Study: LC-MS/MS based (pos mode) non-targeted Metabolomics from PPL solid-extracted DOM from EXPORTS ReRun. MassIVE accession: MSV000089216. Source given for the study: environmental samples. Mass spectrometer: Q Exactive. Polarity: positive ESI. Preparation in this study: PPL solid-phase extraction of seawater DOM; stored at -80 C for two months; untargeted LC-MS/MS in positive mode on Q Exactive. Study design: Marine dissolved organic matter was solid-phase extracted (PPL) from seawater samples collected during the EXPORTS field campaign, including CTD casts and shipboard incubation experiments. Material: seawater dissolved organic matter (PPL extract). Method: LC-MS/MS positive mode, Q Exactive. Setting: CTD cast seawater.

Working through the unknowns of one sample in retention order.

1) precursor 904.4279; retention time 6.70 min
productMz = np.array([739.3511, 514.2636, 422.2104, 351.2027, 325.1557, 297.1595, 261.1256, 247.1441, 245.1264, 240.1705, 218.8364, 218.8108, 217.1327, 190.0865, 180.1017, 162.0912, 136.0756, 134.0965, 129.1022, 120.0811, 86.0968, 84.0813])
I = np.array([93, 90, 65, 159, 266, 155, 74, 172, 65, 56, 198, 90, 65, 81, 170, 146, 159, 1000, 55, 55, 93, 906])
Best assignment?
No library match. No confident formula. Low-mass fragments fit 134.0965 C9H12N+, 120.0811 C8H10N+, 86.0968 C5H12N+, 84.0813 C5H10N+.

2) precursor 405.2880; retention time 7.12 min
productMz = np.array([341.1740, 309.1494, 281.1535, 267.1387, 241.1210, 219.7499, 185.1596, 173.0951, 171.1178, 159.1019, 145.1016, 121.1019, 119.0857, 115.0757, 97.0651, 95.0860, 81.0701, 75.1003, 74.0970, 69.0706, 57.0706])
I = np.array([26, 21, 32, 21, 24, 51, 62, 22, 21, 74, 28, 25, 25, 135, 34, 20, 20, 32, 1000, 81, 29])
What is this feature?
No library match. No confident formula. Low-mass fragments fit 159.1019 C8H15O3+, 115.0757 C6H11O2+, 74.0970 C4H12N+, 69.0706 C5H9+.

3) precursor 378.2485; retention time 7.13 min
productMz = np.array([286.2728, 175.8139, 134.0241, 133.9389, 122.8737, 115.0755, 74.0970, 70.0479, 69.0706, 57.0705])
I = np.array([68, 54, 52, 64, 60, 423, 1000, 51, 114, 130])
ion = ["", "", "C7H4NO2+", "", "", "C6H11O2+", "C4H12N+", "", "C5H9+", "C4H9+"]
Annotation?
Best ion formula, uncertain: C18H36NO7+. Confidence 0.52.
